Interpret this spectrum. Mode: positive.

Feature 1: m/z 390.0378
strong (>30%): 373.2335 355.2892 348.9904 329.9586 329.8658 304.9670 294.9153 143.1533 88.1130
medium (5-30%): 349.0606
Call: Fragments with one fitting formula: 143.1533 C8H19N2+, 88.1130 C5H14N+. Formula: undetermined. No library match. RT 901 s.

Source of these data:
Sample origin: Homo sapiens
Material: plasma
Clinical group: scleroderma with PAH
Method: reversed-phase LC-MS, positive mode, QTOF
Treatment: rest
Dataset: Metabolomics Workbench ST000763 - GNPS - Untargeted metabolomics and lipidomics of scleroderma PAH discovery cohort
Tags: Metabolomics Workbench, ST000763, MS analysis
